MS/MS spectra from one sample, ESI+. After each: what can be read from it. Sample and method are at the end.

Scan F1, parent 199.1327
>30%	153.102; 181.122 [C11H17O2+ (loss of H2O)]; 93.070 [C7H9+ (loss of C4H10O3)]; 163.112 [C11H15O+ (loss of 2 H2O)]; 145.101 [C11H13+ (loss of 3 H2O)]; 121.101 [C9H13+ (loss of C2H6O3)]; 153.127 [C10H17O+ (loss of CH2O2)]; 135.080 [C9H11O+ (loss of C2H8O2)]; 135.117 [C10H15+ (loss of CH2O2 + H2O)]; 85.040
10-30%	107.085 [C8H11+ (loss of C3H8O3)]; 97.040; 163.075; 71.049 [C4H7O+ (loss of C7H12O2)]
Annotation: C11H19O3+; most likely C11H18O3 as [M+H]+. No structure assigned. tR 163 s.

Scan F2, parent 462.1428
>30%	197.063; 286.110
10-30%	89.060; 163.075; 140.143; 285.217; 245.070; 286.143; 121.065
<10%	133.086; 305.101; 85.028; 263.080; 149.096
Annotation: Precursor loses C6H8O6 to 286.110. Small ions: 140.143 C9H18N+, 133.086 C6H13O3+, 121.065 C8H9O+, 89.060 C4H9O2+, 85.028 C4H5O2+. tR 163 s.

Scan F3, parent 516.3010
>30%	89.060 [C4H9O2+]; 133.086 [C6H13O3+]; 87.044 [C4H7O2+]; 263.092 [C14H15O5+]; 99.044 [C5H7O2+]; 61.040; 173.096 [C12H13O+]
10-30%	111.044 [C6H7O2+]; 155.070 [C8H11O3+]; 217.086 [C13H13O3+]; 499.273 [C22H43O12+ (loss of NH3)]; 114.066; 69.034 [C4H5O+]; 86.096
Annotation: Tentative composition C22H46NO12+. tR 164 s.
Structure candidates for C22H42O12 [M+NH4]+, most likely first: OCCOCCOCCOCCOC1COC2C(OCCOCCOCCOCCO)COC12 0.27; O=C(CCCCC(=O)OCCOCCOCCOCCO)OCCOCCOCCOCCO 0.06; OCCOCCOCCOCCOCCOC1COC2C(OCCOCCOCCO)COC12 (in silico) 0.03; none of these 0.64

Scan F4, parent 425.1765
>30%	61.040; 189.112 [C9H17O4+]; 143.107 [C8H15O2+]; 171.101 [C9H15O3+]; 249.110 [C12H18NaO4+ (loss of C7H12O5)]
10-30%	97.101 [C7H13+]; 249.146 [C13H22NaO3+ (loss of C6H8O6)]; 195.138 [C12H19O2+]; 125.096 [C8H13O+]; 81.070 [C6H9+]; 231.159 [C12H23O4+ (loss of C7H7NaO5)]; 135.117 [C10H15+]; 177.128 [C12H17O+]
<10%	117.070 [C9H9+]
Annotation: Tentative composition C19H30NaO9+. This ion alone may not settle the call. tR 164 s.

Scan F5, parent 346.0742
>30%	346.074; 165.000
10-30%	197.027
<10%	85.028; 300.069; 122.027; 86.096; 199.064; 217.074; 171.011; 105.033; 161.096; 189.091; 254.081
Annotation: Precursor loses CH2O2 to 300.069. Small ions: 86.096 C5H12N+, 85.028 C4H5O2+. tR 164 s.

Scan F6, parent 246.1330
>30%	130.050 [C5H8NO3+ (loss of C6H12O2)]; 148.060 [C5H10NO4+ (loss of C6H10O)]; 163.003; 84.044 [C4H6NO+ (loss of C7H14O4)]
10-30%	102.055 [C4H8NO2+ (loss of C7H12O3)]; 71.086 [C5H11+ (loss of C6H9NO5)]; 99.080 [C6H11O+ (loss of C5H9NO4)]; 61.040; 182.154; 170.060; 144.992; 70.065 [C4H8N+ (loss of C7H12O5)]
<10%	84.960; 200.165
Annotation: [M+H]+ of C11H19NO5; best candidate, uncertain: Glu-C6:0, CCCCCC(=O)NC(CCC(=O)O)C(=O)O. tR 164 s.
Structure candidates for C11H19NO5 [M+H]+, most likely first: Glu-C6:0, CCCCCC(=O)NC(CCC(=O)O)C(=O)O 0.56; none of these 0.44

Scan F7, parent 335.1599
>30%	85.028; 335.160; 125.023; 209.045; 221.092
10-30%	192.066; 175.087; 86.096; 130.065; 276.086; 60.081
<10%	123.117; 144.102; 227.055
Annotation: Reads as calcium adduct ion (CaC11H27N4O5+). tR 166 s.

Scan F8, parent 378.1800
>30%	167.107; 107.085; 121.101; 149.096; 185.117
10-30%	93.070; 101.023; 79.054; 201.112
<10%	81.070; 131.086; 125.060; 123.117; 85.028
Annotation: Small ions: 149.096 C10H13O+, 131.086 C10H11+, 125.060 C7H9O2+, 123.117 C9H15+, 121.101 C9H13+, 107.085 C8H11+, 101.023 C4H5O3+, 93.070 C7H9+, 85.028 C4H5O2+, 81.070 C6H9+, 79.054 C6H7+. Tentative formulas, best first: C22H24N3O3+ (93% of fragment height). tR 166 s.

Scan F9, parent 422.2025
>30%	229.050 [C13H9O4+ (loss of C5H23NO6)]; 193.122 [C12H17O2+]; 61.040; 175.112 [C12H15O+]; 211.133 [C12H19O3+]; 147.117 [C11H15+]; 133.101 [C10H13+]; 167.107 [C10H15O2+]
10-30%	85.028 [C4H5O2+]; 107.086 [C8H11+]; 137.096 [C9H13O+]; 169.123 [C10H17O2+]; 93.070 [C7H9+]; 121.101 [C9H13+]
Annotation: C18H32NO10+; most likely C18H28O10 as [M+NH4]+. No structure assigned. A better scan would help confirm this. tR 166 s.

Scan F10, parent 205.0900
>30%	95.085 [C7H11+ (loss of C2H6O3S)]; 81.070 [C6H9+ (loss of C3H8O3S)]; 123.080 [C8H11O+ (loss of CH6O2S)]; 163.003
10-30%	84.960; 99.080 [C6H11O+ (loss of C3H6O2S)]; 135.008; 116.997
<10%	141.091 [C8H13O2+ (loss of CH4OS)]; 188.070; 144.992; 160.076; 205.089 [precursor]; 118.065
Annotation: Tentative composition C9H17O3S+. tR 166 s.

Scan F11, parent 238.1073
>30%	120.081 [C8H10N+ (loss of C4H6O4)]; 150.091 [C9H12NO+ (loss of C3H4O3)]; 192.102 [C11H14NO2+ (loss of CH2O2)]
10-30%	179.070 [C10H11O3+ (loss of C2H5NO)]; 196.097 [C10H14NO3+ (loss of C2H2O)]
<10%	137.060 [C8H9O2+ (loss of C4H7NO2)]; 166.086 [C9H12NO2+ (loss of C3H4O2)]; 133.065 [C9H9O+ (loss of C3H7NO3)]; 121.084; 151.095
Annotation: [M+H]+ of C12H15NO4; a weak lead is N-Acetyl-O-methyltyrosine, COc1ccc(CC(NC(C)=O)C(=O)O)cc1 or something close to it. Likely class: Carboxylic acids and derivatives. tR 168 s.
Structure candidates for C12H15NO4 [M+H]+, most likely first: N-Acetyl-O-methyltyrosine, COc1ccc(CC(NC(C)=O)C(=O)O)cc1 0.45; none of these 0.55

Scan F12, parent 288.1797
>30%	74.060 [C3H8NO+]; 288.180 [precursor]
10-30%	84.081 [C5H10N+]; 69.070 [C5H9+]; 111.117 [C8H15+ (loss of C6H11NO5)]; 156.138 [C9H18NO+ (loss of C5H8O4)]; 61.040; 100.076 [C5H10NO+ (loss of C9H16O4)]; 123.116 [C9H15+ (loss of C5H11NO5)]; 129.127 [C8H17O+ (loss of C6H9NO4)]
<10%	81.070 [C6H9+]; 149.096 [C10H13O+ (loss of C4H13NO4)]; 217.123 [C14H17O2+ (loss of H9NO3)]; 116.070 [C5H10NO2+ (loss of C9H16O3)]
Annotation: Tentative composition C14H26NO5+. tR 168 s.

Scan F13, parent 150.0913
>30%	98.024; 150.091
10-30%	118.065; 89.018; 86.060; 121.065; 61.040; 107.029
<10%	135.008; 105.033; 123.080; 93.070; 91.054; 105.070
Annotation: Tentative composition C9H12NO+. Much of the strong signal is not assigned to this ion. tR 169 s.

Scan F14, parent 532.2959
>30%	103.039 [C4H7O3+]; 277.106 [C15H17O5+]; 231.101 [C14H15O3+]
10-30%	61.040; 187.112 [C13H15O+]; 278.110; 147.065 [C6H11O4+]; 259.096 [C15H15O4+]; 232.105; 89.060 [C4H9O2+]
<10%	103.075 [C5H11O2+]; 87.044 [C4H7O2+]; 133.086 [C6H13O3+]; 235.117 [C10H19O6+]
Annotation: Tentative composition C22H46NO13+. tR 169 s.
Structure candidates for C22H42O13 [M+NH4]+, most likely first: COC(=O)COCCOCCOCCOCCOCCOCCOCCOCCOCC(=O)OC 0.15; CCOC(=O)COCCOCCOCCOCCOCCOCCOCCOCCOCC(=O)O (in silico) 0.06; none of these 0.79

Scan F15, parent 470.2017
>30%	294.169 [C16H24NO4+ (loss of C6H8O6)]; 102.091 [C5H12NO+]
10-30%	84.081 [C5H10N+]
<10%	295.174; 180.102 [C10H14NO2+]; 193.086 [C11H13O3+]; 276.160 [C16H22NO3+ (loss of C6H10O7)]; 149.060 [C9H9O2+]; 114.066
Annotation: Tentative composition C22H32NO10+. tR 170 s.

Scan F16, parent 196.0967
>30%	135.117; 121.065 [C8H9O+ (loss of C2H5NO2)]; 93.070 [C7H9+ (loss of C3H5NO3)]; 81.070 [C6H9+ (loss of C4H5NO3)]
10-30%	177.127; 107.085 [C8H11+ (loss of C2H3NO3)]; 136.120; 150.091 [C9H12NO+ (loss of CH2O2)]; 89.060 [C4H9O2+ (loss of C6H5NO)]; 95.085 [C7H11+ (loss of C3H3NO3)]; 137.060 [C8H9O2+ (loss of C2H5NO)]; 133.101; 159.117; 179.070 [C10H11O3+ (loss of NH3)]
Annotation: The ion is C10H14NO3+. May be an in-source fragment. tR 171 s.

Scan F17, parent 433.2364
>30%	85.028 [C4H5O2+]; 433.237 [precursor]
10-30%	253.143 [C14H21O4+ (loss of C6H16N2O2S)]; 144.102 [C7H14NO2+]; 151.112 [C10H15O+]; 60.081 [C3H10N+]; 123.117 [C9H15+]; 221.154 [C14H21O2+]; 169.122 [C10H17O2+]; 257.136 [C17H21S+ (loss of C3H16N2O6)]; 89.060 [C4H9O2+]; 114.066
<10%	149.096 [C10H13O+]; 133.101 [C10H13+]
Annotation: C20H37N2O6S+; most likely C20H36N2O6S as [M+H]+. No structure assigned. tR 171 s.
Structure candidates for C20H36N2O6S [M+H]+, most likely first: CCCCCC=CC(CC(=O)OC(CC(=O)[O-])C[N+](C)(C)C)SCC(N)C(=O)O (in silico) 0.14; CCCCCC=CC(CC(=O)OC(CCC(=O)[O-])[N+](C)(C)C)SCC(N)C(=O)O (in silico) 0.03; none of these 0.83

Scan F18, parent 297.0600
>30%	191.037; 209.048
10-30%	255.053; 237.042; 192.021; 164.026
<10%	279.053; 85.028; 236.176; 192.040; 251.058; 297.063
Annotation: Tentative composition C13H13O8+. Much of the strong signal is not assigned to this ion. tR 171 s.

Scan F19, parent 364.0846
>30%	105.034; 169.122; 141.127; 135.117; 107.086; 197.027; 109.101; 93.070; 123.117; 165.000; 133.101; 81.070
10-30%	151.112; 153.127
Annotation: Tentative formulas, best first: C17H18NO6S+ (96% of fragment height). The first would be C17H17NO6S as [M+H]+. Assuming C17H18NO6S+: peaks explained: 197.027 C9H9O3S+, 165.000 C8H5O2S+, 133.101 C10H13+, 109.101 C8H13+, 107.086 C8H11+, 105.034 C7H5O+, 93.070 C7H9+, 81.070 C6H9+. tR 171 s.

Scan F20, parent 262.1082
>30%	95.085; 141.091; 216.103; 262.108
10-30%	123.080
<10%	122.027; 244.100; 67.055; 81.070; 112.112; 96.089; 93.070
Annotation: Precursor loses CH2O2 to 216.103. Small ions: 141.091 C8H13O2+, 123.080 C8H11O+, 95.085 C7H11+, 67.055 C5H7+. tR 173 s.

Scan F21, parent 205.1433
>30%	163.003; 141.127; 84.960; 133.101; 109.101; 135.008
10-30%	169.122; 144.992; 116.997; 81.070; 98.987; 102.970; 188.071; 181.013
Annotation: The ion is C10H21O4+. A better scan would help confirm this. Much of the strong signal is not assigned to this ion. tR 175 s.

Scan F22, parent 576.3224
>30%	103.039 [C4H7O3+]
10-30%	89.060 [C4H9O2+]; 147.065 [C6H11O4+]; 83.049 [C5H7O+]; 87.044 [C4H7O2+]
<10%	133.086 [C6H13O3+]; 103.075 [C5H11O2+]; 235.117 [C10H19O6+]; 191.091 [C8H15O5+]; 131.070 [C6H11O3+]; 300.090; 576.325 [precursor]; 59.050; 207.122
Annotation: C24H50NO14+; most likely C24H46O14 as [M+NH4]+. No structure assigned. tR 176 s.
Structure candidates for C24H46O14 [M+NH4]+, most likely first: COC(=O)CCOCCOCCOCCOCCOCCOCCOCCOCCOCCOCC(=O)O 0.27; O=CCOCCOCCOCCOCCOCCOCCOCCOCCOCCOCCOCC(=O)O 0.14; CC(=O)OCCOCCOCCOCCOCCOCCOCCOCCOCCOCCOCC(=O)O 0.14; COC(=O)COCCOCCOCCOCCOCCOCCOCCOCCOCCOCC(=O)OC 0.04; none of these 0.41

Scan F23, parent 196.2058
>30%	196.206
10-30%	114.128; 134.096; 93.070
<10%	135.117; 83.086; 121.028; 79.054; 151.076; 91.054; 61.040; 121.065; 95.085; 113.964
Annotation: C13H26N+; most likely C13H25N as [M+H]+. No structure assigned. tR 177 s.

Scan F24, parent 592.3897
>30%	89.060 [C4H9O2+]; 133.086 [C6H13O3+]
10-30%	177.112 [C8H17O4+]; 87.044 [C4H7O2+]
<10%	547.333 [C24H51O13+ (loss of C2H7N)]; 131.070; 221.139
Annotation: C26H58NO13+; most likely C26H54O13 as [M+NH4]+. No structure assigned. tR 177 s.
Structure candidates for C26H54O13 [M+NH4]+, most likely first: CCOCCOCCOCCOCCOCCOCCOCCOCCOCCOCCOCCOCCO 0.43; OCCOCCOCCOCCOCCOCCCCOCCOCCOCCOCCOCCOCCO 0.05; none of these 0.52

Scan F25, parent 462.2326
>30%	85.028 [C4H5O2+]; 286.201 [C15H28NO4+ (loss of C6H8O6)]
10-30%	227.128 [C12H19O4+]; 462.233 [precursor]; 60.081 [C3H10N+]
<10%	287.204; 97.101 [C7H13+]; 125.096
Annotation: C21H36NO10+; most likely C21H35NO10 as [M+H]+. No structure assigned. tR 178 s.

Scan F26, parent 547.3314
>30%	89.060 [C4H9O2+ (*CCOCCO)]; 133.086 [C6H13O3+ (*CCOCCOCCO)]
10-30%	87.044 [C4H7O2+]; 177.112 [C8H17O4+ (*CCOCCOCCOCCO)]
<10%	103.039 [C4H7O3+]; 289.115; 107.070; 131.070
Annotation: [M+H]+ of C24H50O13, probably dodecaethylene glycol, OCCOCCOCCOCCOCCOCCOCCOCCOCCOCCOCCOCCO. tR 178 s.
Structure candidates for C24H50O13 [M+H]+, most likely first: dodecaethylene glycol, OCCOCCOCCOCCOCCOCCOCCOCCOCCOCCOCCOCCO 0.84; none of these 0.16

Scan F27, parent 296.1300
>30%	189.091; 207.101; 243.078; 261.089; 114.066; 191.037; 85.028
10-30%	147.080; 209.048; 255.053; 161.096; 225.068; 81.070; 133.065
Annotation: Small ions: 85.028 C4H5O2+, 81.070 C6H9+. tR 179 s.

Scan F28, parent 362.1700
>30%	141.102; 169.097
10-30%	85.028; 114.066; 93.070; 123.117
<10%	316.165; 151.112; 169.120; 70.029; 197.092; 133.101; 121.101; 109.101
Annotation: Tentative formulas, best first: C18H24N3O5+ (92% of fragment height). The first would be C18H23N3O5 as [M+H]+. Assuming C18H24N3O5+: peaks explained: 316.165 C17H22N3O3+, 197.092 C9H13N2O3+, 169.097 C8H13N2O2+, 151.112 C10H15O+, 141.102 C7H13N2O+, 133.101 C10H13+, 123.117 C9H15+, 121.101 C9H13+, 114.066 C4H8N3O+, 109.101 C8H13+, 93.070 C7H9+, 85.028 C4H5O2+, 70.029 C3H4NO+. tR 180 s.

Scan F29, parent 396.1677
>30%	203.110 [C10H19O2S+ (loss of C6H11NO6)]; 125.096 [C8H13O+]
10-30%	220.136 [C10H22NO2S+ (loss of C6H8O6)]; 85.028 [C4H5O2+]; 97.101 [C7H13+]; 143.107 [C8H15O2+]; 185.117 [C10H17O3+]
<10%	141.018 [C6H5O4+]; 107.085 [C8H11+]; 114.066; 83.086 [C6H11+]; 179.070 [C10H11O3+]; 115.058 [C6H11S+]; 139.112 [C9H15O+]
Annotation: Tentative composition C16H30NO8S+. tR 180 s.

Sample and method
Organism: Homo sapiens
MS platform: Q Exactive
Study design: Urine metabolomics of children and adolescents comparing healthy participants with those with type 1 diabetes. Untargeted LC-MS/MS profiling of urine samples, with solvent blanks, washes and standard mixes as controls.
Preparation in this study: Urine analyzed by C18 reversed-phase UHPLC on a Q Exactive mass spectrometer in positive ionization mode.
Method: C18 RP-UHPLC positive mode, Q Exactive
Clinical group: healthy
Material: urine
Dataset: SEED Grants - - Urine
Keywords: GNPS, Urine, SEED Grants, Metabolomics
MassIVE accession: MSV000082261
